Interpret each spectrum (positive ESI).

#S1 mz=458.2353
1. 81.070 112 C6H9+
2. 91.055 264 C7H7+
3. 95.086 229 C7H11+
4. 105.070 72 C8H9+
5. 107.086 57 C8H11+
6. 109.101 82 C8H13+
7. 119.085 51 C9H11+
8. 121.101 53
9. 131.085 46 C10H11+
10. 137.132 220
11. 138.037 71 C7H8NS+
12. 152.053 85 C8H10NS+
13. 324.179 104 C21H26NS+ (C5H10O4 lost)
14. 342.190 48 C21H28NOS+ (C5H8O3 lost)
15. 354.225 999 C23H32NS+ (C3H4O4 lost)
16. 355.228 227
17. 356.226 52
18. 380.205 107 C24H30NOS+ (C2H6O3 lost)
19. 398.215 776 C24H32NO2S+ (C2H4O2 lost)
20. 399.218 194
21. 400.216 44
22. 458.237 86 C26H36NO4S+ precursor
Result: Ion formula probably C26H36NO4S+. Estimated probability 0.56. Retention time: 846 s.

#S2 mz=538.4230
1. 81.070 63 C6H9+
2. 86.097 129 C5H12N+
3. 95.086 102 C7H11+
4. 104.107 923 C5H14NO+
5. 105.110 56
6. 107.086 55 C8H11+
7. 109.101 64 C8H13+
8. 121.102 53
9. 123.116 43
10. 125.000 170 C2H6O4P+
11. 137.132 80
12. 166.062 42 C5H13NO3P+
13. 184.073 441 C5H15NO4P+
14. 247.243 49 C18H31+
15. 390.299 51
16. 450.322 220
17. 451.326 54
18. 536.360 47
19. 538.424 999 C28H61NO6P+ precursor
Result: A weak lead: LPC O-20:0, C28H60NO6P, [M+H]+. Estimated probability 0.65. Retention time: 847 s.

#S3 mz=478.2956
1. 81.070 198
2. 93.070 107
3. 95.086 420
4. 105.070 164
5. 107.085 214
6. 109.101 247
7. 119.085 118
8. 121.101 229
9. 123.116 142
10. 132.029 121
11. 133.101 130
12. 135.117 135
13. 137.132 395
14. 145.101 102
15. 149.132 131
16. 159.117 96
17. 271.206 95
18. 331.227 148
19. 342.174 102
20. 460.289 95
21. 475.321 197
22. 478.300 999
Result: By mass alone: 159.117 C12H15+, 149.132 C11H17+, 145.101 C11H13+, 119.085 C9H11+, 109.101 C8H13+, 107.085 C8H11+, 105.070 C8H9+, 95.086 C7H11+, 93.070 C7H9+, 81.070 C6H9+. Formula candidates: C30H40NO4+ (87% of fragment height). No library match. Retention time: 847 s.

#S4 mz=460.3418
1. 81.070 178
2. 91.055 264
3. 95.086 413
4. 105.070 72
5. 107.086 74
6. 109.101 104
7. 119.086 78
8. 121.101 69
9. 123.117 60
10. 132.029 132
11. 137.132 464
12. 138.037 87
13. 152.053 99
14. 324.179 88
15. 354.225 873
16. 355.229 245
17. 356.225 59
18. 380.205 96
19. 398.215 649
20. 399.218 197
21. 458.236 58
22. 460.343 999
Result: Composition C28H46NO4+; not identified further. This scan alone may not settle the call. Retention time: 848 s.

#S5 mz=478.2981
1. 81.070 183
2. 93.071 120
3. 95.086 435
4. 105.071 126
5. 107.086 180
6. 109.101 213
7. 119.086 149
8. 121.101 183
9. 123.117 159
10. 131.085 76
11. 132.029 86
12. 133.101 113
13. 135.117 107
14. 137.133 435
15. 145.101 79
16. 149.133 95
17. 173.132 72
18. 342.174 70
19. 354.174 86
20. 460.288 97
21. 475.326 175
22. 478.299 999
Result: Precursor loses H2O to 460.288. Formula candidates: C27H44NO4S+ (95% of fragment height); C23H44NO9+ (95% of fragment height). Under C27H44NO4S+: main product ions: 460.288 C27H42NO3S+, 354.174 C18H28NO4S+, 342.174 C17H28NO4S+, 173.132 C13H17+, 149.133 C11H17+, 145.101 C11H13+, 132.029 C4H6NO4+, 131.085 C10H11+, 119.086 C9H11+, 109.101 C8H13+, 107.086 C8H11+, 105.071 C8H9+, 95.086 C7H11+, 93.071 C7H9+, 81.070 C6H9+. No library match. Retention time: 848 s.

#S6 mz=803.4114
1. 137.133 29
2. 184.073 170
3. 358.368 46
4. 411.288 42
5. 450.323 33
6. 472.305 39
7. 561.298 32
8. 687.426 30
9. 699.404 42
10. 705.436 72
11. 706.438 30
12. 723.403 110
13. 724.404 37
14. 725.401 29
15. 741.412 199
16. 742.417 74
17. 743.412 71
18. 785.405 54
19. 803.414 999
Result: Precursor loses H2O to 785.405, H3PO4 to 705.436. Formula: undetermined. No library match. Retention time: 848 s.

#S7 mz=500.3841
1. 81.070 132 C6H9+
2. 93.070 55 C7H9+
3. 95.086 338 C7H11+
4. 98.060 43 C5H8NO+
5. 98.097 43 C6H12N+
6. 105.070 54 C8H9+
7. 107.085 74 C8H11+
8. 109.101 95 C8H13+
9. 115.086 50 C5H11N2O+
10. 119.085 60 C9H11+
11. 121.101 74
12. 123.117 53
13. 133.100 43
14. 135.116 40
15. 137.132 434
16. 193.097 61 C10H13N2O2+
17. 230.080 202 C13H12NO3+
18. 298.143 39
19. 457.379 39 C29H49N2O2+ (HNCO lost)
20. 483.358 185 C30H47N2O3+ (NH3 lost)
21. 484.349 65 C29H46N3O3+ (CH4 lost)
22. 500.384 999 C30H50N3O3+ precursor
Result: Likely formula C30H49N3O3 ([M+H]+, ion C30H50N3O3+). Estimated probability 0.83. Retention time: 851 s.

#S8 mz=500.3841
1. 81.070 168 C6H9+
2. 93.070 44 C7H9+
3. 95.085 343 C7H11+
4. 98.060 61 C5H8NO+
5. 107.085 58 C8H11+
6. 109.101 79 C8H13+
7. 115.086 73 C5H11N2O+
8. 119.085 42 C9H11+
9. 121.101 57
10. 123.116 42
11. 135.116 41
12. 137.132 488
13. 138.135 43
14. 193.096 76 C10H13N2O2+
15. 230.080 115 C13H12NO3+
16. 261.158 38 C15H21N2O2+
17. 388.319 46 C25H42NO2+ (C5H8N2O lost)
18. 440.352 37 C29H46NO2+ (CH4N2O lost)
19. 457.378 42 C29H49N2O2+ (HNCO lost)
20. 483.356 172 C30H47N2O3+ (NH3 lost)
21. 484.354 54 C29H46N3O3+ (CH4 lost)
22. 500.382 999 C30H50N3O3+ precursor
Result: Likely formula C30H49N3O3 ([M+H]+, ion C30H50N3O3+). Estimated probability 0.84. Retention time: 852 s.

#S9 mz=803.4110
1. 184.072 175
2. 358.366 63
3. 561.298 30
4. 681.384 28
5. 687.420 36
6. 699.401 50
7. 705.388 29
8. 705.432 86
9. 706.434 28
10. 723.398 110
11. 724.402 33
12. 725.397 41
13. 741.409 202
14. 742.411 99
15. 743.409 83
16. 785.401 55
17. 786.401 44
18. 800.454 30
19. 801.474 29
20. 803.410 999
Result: Precursor loses H2O to 785.401, H3PO4 to 705.432. Formula: undetermined. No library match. Retention time: 852 s.

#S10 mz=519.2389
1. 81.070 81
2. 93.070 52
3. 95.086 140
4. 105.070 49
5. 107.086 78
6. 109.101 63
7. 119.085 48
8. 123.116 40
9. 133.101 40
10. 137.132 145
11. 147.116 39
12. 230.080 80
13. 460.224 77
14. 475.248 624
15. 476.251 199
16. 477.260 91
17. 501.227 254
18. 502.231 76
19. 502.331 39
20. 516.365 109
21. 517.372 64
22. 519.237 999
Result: Precursor loses H2O to 501.227, CO2 to 475.248. By mass alone: 119.085 C9H11+, 107.086 C8H11+, 105.070 C8H9+, 95.086 C7H11+, 93.070 C7H9+, 81.070 C6H9+. Formula: undetermined. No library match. Retention time: 853 s.

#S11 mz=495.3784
1. 81.070 192 C6H9+
2. 93.070 81 C7H9+
3. 95.086 336 C7H11+
4. 107.085 148 C8H11+
5. 109.101 204 C8H13+
6. 119.085 87 C9H11+
7. 121.100 142
8. 123.116 145
9. 135.116 136
10. 137.132 338
11. 149.132 84 C11H17+
12. 163.147 97 C12H19+
13. 220.083 112
14. 233.091 95 C12H13N2O3+
15. 247.242 104 C18H31+
16. 390.299 432 C24H40NO3+ (C4H11NO2 lost)
17. 391.303 102
18. 450.320 999 C26H44NO5+ (C2H7N lost)
19. 451.323 245
20. 483.356 83
21. 492.317 122
22. 493.340 497
Result: Ion formula probably C28H51N2O5+. Estimated probability 0.51. Retention time: 854 s.

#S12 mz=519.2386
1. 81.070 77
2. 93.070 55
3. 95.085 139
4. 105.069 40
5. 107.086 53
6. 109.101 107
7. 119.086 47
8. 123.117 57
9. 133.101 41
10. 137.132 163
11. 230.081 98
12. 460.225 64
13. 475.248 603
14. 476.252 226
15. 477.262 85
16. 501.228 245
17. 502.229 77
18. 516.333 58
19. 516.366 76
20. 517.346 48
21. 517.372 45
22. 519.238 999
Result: Precursor loses H2O to 501.228, CO2 to 475.248. By mass alone: 119.086 C9H11+, 109.101 C8H13+, 107.086 C8H11+, 105.069 C8H9+, 95.085 C7H11+, 93.070 C7H9+, 81.070 C6H9+. Formula: undetermined. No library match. Retention time: 855 s.

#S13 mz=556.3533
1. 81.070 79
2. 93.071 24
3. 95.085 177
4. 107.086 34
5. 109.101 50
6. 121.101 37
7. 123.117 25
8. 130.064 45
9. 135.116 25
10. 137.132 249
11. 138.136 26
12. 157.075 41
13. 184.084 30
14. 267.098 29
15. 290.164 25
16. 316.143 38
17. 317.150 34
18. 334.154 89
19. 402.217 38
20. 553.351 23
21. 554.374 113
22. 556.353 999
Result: By mass alone: 107.086 C8H11+, 95.085 C7H11+, 93.071 C7H9+, 81.070 C6H9+. Formula: undetermined. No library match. Retention time: 855 s.

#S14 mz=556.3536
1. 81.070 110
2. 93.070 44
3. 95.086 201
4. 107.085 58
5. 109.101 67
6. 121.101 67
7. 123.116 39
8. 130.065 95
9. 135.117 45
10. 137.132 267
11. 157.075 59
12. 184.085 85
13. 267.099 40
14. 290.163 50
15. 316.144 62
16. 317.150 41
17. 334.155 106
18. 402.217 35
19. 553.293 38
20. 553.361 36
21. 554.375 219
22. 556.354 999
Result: By mass alone: 109.101 C8H13+, 107.085 C8H11+, 95.086 C7H11+, 93.070 C7H9+, 81.070 C6H9+. Formula: undetermined. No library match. Retention time: 858 s.

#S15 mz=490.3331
1. 81.070 90 C6H9+
2. 93.070 31 C7H9+
3. 95.085 174 C7H11+
4. 105.037 239 C4H9OS+
5. 105.070 32 C8H9+
6. 107.086 39 C8H11+
7. 109.101 72 C8H13+
8. 112.039 43 C5H6NO2+
9. 121.101 31
10. 122.063 51 C4H12NOS+
11. 123.116 41
12. 134.097 30 C9H12N+
13. 136.075 107 C8H10NO+
14. 137.132 234
15. 140.033 81 C6H6NO3+
16. 176.106 28 C11H14NO+
17. 204.138 34 C13H18NO+
18. 301.251 44 C21H33O+ (C8H15NO2S lost)
19. 408.325 61 C28H42NO+ (CH6O2S lost)
20. 426.336 100
21. 472.309 51
22. 490.334 999 C29H48NO3S+ precursor
Result: Ion formula probably C29H48NO3S+. Estimated probability 0.84. Retention time: 859 s.

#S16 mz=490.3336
1. 81.070 92 C6H9+
2. 93.070 24 C7H9+
3. 95.086 212 C7H11+
4. 105.037 283 C4H9OS+
5. 107.086 27 C8H11+
6. 109.101 48 C8H13+
7. 121.101 25
8. 122.063 41 C4H12NOS+
9. 123.117 27
10. 136.075 138 C8H10NO+
11. 137.132 265
12. 138.135 29
13. 176.106 25 C11H14NO+
14. 204.137 54 C13H18NO+
15. 216.138 22 C14H18NO+
16. 220.084 33
17. 272.200 34 C18H26NO+
18. 408.326 61
19. 426.337 104
20. 427.340 30
21. 472.321 28 C29H46NO2S+ (H2O lost)
22. 490.335 999 C29H48NO3S+ precursor
Result: Ion formula probably C29H48NO3S+. Estimated probability 0.84. Retention time: 860 s.

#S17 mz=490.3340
1. 81.070 97 C6H9+
2. 95.086 201 C7H11+
3. 105.037 274 C4H9OS+
4. 107.086 25 C8H11+
5. 109.101 47 C8H13+
6. 121.101 24
7. 122.063 42 C4H12NOS+
8. 123.117 24
9. 136.075 131 C8H10NO+
10. 137.132 262
11. 138.136 27
12. 176.106 25 C11H14NO+
13. 204.138 51 C13H18NO+
14. 220.084 45
15. 272.200 36 C18H26NO+
16. 357.217 32
17. 369.217 24
18. 408.326 65
19. 426.336 110 C28H44NO2+ (CH4OS lost)
20. 427.340 31
21. 472.323 24 C29H46NO2S+ (H2O lost)
22. 490.335 999 C29H48NO3S+ precursor
Result: Ion formula probably C29H48NO3S+. Estimated probability 0.84. Retention time: 862 s.

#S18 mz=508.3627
1. 81.070 117 C6H9+
2. 93.070 117 C7H9+
3. 95.086 317 C7H11+
4. 105.070 108 C8H9+
5. 107.086 231 C8H11+
6. 109.101 237 C8H13+
7. 119.086 155 C9H11+
8. 121.101 192
9. 123.117 113
10. 135.117 182
11. 137.132 110
12. 149.132 122 C11H17+
13. 161.132 139 C12H17+
14. 191.179 112 C14H23+
15. 250.163 128 C11H24NO5+
16. 273.257 139 C20H33+
17. 301.253 111 C21H33O+
18. 334.238 471 C20H32NO3+ (C9H18O3 lost)
19. 416.316 999 C26H42NO3+ (C3H8O3 lost)
20. 417.319 304
21. 448.343 264 C27H46NO4+ (C2H4O2 lost)
22. 508.364 427 C29H50NO6+ precursor
Result: Likely formula C29H49NO6 ([M+H]+, ion C29H50NO6+). Estimated probability 0.85. Retention time: 864 s.

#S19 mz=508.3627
1. 81.070 119 C6H9+
2. 83.086 135 C6H11+
3. 95.086 303 C7H11+
4. 105.070 138 C8H9+
5. 107.086 274 C8H11+
6. 109.101 267 C8H13+
7. 119.085 139 C9H11+
8. 121.101 210
9. 123.117 135
10. 133.101 112
11. 135.117 200
12. 149.132 135 C11H17+
13. 161.132 126 C12H17+
14. 191.179 128 C14H23+
15. 210.113 120 C11H16NO3+
16. 273.258 124 C20H33+
17. 334.238 497 C20H32NO3+ (C9H18O3 lost)
18. 394.259 116 C22H36NO5+ (C7H14O lost)
19. 416.316 999 C26H42NO3+ (C3H8O3 lost)
20. 417.320 261
21. 448.342 253 C27H46NO4+ (C2H4O2 lost)
22. 508.363 388 C29H50NO6+ precursor
Result: Likely formula C29H49NO6 ([M+H]+, ion C29H50NO6+). Estimated probability 0.86. Retention time: 865 s.

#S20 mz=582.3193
1. 95.086 179 C7H11+
2. 105.070 139 C8H9+
3. 107.086 195 C8H11+
4. 109.101 197 C8H13+
5. 119.085 185 C9H11+
6. 121.101 171
7. 123.117 135
8. 131.085 130 C10H11+
9. 133.101 213
10. 145.101 135 C11H13+
11. 147.117 165 C11H15+
12. 159.117 171 C12H15+
13. 161.132 191 C12H17+
14. 173.132 178 C13H17+
15. 187.148 135 C14H19+
16. 210.112 163 C11H16NO3+
17. 426.301 437
18. 462.278 158 C26H41NO4P+ (C4H8O4 lost)
19. 522.299 452 C28H45NO6P+ (C2H4O2 lost)
20. 523.301 148
21. 524.298 136
22. 582.320 999 C30H49NO8P+ precursor
Result: Ion formula probably C30H49NO8P+. Estimated probability 0.56. Retention time: 866 s.

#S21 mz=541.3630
1. 70.066 71 C4H8N+
2. 81.070 102 C6H9+
3. 95.086 247 C7H11+
4. 105.070 30 C8H9+
5. 107.086 42 C8H11+
6. 109.101 69 C8H13+
7. 119.085 34 C9H11+
8. 121.101 43
9. 123.117 42
10. 125.070 36 C6H9N2O+
11. 133.101 29
12. 135.117 34
13. 137.132 358
14. 138.136 31
15. 165.091 46 C10H13O2+
16. 171.076 157 C7H11N2O3+
17. 173.092 138 C7H13N2O3+
18. 438.337 77 C29H44NO2+ (C3H5NO3 lost)
19. 530.430 27
20. 538.425 36
21. 539.371 42
22. 541.365 999 C32H49N2O5+ precursor
Result: Ion formula probably C32H49N2O5+. Estimated probability 0.56. Retention time: 866 s.

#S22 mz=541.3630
1. 70.065 55 C4H8N+
2. 81.070 120 C6H9+
3. 93.070 59 C7H9+
4. 95.086 246 C7H11+
5. 105.070 37 C8H9+
6. 107.086 57 C8H11+
7. 109.101 77 C8H13+
8. 121.102 54
9. 123.116 59
10. 133.101 36
11. 135.116 40
12. 137.132 373
13. 138.136 43
14. 165.090 44 C10H13O2+
15. 171.076 134 C7H11N2O3+
16. 173.092 133 C7H13N2O3+
17. 184.073 34
18. 438.339 69 C29H44NO2+ (C3H5NO3 lost)
19. 529.439 34
20. 530.428 50
21. 539.370 43
22. 541.364 999 C32H49N2O5+ precursor
Result: Ion formula probably C32H49N2O5+. Estimated probability 0.56. Retention time: 868 s.

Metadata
Organism or sample type: Tethya (sponge)
Setting: Solomon Islands
Material: frozen sponge tissue
Extract: dichloromethane-methanol (1:1)
Method: C18 reversed phase, positive ESI, Bruker ImpactII Qq-TOF
Study: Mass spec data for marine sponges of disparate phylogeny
Keywords: Marine sponge, Natural products
Repository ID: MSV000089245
